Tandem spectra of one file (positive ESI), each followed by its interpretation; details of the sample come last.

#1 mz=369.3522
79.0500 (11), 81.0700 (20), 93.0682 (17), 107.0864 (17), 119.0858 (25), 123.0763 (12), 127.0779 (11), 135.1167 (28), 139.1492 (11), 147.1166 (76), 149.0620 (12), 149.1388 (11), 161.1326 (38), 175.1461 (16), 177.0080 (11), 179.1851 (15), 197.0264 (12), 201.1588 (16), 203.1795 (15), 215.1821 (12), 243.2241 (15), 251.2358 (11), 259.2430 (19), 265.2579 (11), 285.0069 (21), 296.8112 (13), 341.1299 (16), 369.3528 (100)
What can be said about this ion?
[M+H-H2O]+ of C27H46O; a weak lead is Cholesterol, CC(C)CCCC(C)C1CCC2C3CC=C4CC(O)CCC4(C)C3CCC12C or something close to it. Elutes at 8.6 min.

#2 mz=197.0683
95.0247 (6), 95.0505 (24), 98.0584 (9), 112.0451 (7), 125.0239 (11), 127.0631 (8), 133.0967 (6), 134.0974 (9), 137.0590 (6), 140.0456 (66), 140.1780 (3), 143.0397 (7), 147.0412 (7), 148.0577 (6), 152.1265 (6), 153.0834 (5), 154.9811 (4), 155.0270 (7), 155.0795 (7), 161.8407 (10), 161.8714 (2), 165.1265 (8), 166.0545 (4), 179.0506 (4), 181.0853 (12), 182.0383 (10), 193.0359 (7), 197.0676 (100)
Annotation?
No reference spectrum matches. No confident formula. By mass alone: 140.0456 C5H6N3O2+, 125.0239 C6H5O3+, 95.0247 C4H3N2O+. Elutes at 2.6 min.

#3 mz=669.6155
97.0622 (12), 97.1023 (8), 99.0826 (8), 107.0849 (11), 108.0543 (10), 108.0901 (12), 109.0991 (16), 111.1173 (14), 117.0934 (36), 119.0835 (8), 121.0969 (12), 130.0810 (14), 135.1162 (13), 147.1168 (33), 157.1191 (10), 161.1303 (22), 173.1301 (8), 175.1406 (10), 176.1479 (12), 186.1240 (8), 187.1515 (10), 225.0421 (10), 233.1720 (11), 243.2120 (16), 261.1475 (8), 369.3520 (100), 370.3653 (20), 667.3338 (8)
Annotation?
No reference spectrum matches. No confident formula. By mass alone: 147.1168 C11H15+, 121.0969 C4H13N2O2+, 111.1173 C8H15+, 97.1023 C7H13+. Elutes at 8.8 min.

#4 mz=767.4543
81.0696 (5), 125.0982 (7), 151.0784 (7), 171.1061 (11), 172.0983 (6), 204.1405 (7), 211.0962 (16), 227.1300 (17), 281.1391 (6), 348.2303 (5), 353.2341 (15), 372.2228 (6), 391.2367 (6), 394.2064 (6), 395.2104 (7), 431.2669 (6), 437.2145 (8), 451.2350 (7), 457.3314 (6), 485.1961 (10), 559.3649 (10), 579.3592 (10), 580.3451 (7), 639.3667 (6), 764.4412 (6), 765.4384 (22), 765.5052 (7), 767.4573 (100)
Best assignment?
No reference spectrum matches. No confident formula. By mass alone: 172.0983 C8H14NO3+, 81.0696 C6H9+. Elutes at 4.9 min.

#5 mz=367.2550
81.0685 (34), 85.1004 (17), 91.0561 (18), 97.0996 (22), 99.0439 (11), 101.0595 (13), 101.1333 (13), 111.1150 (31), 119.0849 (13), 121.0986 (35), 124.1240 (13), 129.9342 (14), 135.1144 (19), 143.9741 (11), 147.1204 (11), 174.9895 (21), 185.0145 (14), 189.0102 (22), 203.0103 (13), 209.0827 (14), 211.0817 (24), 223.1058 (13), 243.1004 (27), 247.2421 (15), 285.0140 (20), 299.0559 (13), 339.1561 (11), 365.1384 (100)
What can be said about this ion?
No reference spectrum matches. No confident formula. By mass alone: 101.1333 C7H17+. Elutes at 9.3 min.

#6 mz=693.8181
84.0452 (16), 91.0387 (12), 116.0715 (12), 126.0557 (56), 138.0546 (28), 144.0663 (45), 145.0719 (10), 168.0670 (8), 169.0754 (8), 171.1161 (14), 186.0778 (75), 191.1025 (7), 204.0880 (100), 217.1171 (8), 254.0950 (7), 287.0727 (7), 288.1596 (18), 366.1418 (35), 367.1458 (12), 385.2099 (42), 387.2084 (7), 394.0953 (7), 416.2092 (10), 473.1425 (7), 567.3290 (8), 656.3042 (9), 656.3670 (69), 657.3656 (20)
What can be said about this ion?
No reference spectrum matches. No confident formula. By mass alone: 168.0670 C8H10NO3+, 144.0663 C6H10NO3+, 126.0557 C6H8NO2+, 116.0715 C5H10NO2+, 91.0387 C3H7O3+, 84.0452 C4H6NO+. Elutes at 2.7 min.

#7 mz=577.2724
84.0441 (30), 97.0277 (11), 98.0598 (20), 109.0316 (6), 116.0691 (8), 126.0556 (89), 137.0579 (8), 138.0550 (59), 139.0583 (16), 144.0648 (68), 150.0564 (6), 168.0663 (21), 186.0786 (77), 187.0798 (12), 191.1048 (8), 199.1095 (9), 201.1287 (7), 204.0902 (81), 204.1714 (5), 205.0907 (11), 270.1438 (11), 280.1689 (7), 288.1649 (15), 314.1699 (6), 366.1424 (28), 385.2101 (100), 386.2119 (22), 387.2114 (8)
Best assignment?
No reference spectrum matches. No confident formula. By mass alone: 126.0556 C6H8NO2+, 84.0441 C4H6NO+. Elutes at 2.7 min.

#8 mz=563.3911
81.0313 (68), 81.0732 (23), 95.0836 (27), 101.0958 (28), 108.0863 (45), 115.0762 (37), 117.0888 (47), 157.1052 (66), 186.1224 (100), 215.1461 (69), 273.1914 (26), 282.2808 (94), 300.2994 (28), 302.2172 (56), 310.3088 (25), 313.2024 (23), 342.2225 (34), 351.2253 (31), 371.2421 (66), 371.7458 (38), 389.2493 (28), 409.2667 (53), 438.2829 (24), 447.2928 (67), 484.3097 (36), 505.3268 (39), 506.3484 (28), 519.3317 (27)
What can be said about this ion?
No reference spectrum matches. No confident formula. By mass alone: 115.0762 C6H11O2+. Elutes at 8.9 min.

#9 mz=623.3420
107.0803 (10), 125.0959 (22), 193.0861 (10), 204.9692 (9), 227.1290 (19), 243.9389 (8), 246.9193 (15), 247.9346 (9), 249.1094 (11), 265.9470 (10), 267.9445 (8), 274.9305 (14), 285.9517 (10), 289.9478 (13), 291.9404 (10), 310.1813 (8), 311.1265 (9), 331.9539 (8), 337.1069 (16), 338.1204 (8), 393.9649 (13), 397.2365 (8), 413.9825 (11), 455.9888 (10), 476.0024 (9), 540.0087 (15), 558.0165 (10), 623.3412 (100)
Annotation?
Tentative composition C31H52NaO11+. This spectrum alone may not be enough to confirm it. Elutes at 5.0 min.

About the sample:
Source: Homo sapiens
Mass spectrometer: maXis
Preparation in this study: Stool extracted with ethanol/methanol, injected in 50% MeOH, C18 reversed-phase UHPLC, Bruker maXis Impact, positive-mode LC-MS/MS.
Recent antibiotic use: Never
Extract: ethanol extraction
Material: stool
Clinical group: rotavirus vaccine responder
Project: CMI - UVA Fecal Metabolomics 10.11.2018
MassIVE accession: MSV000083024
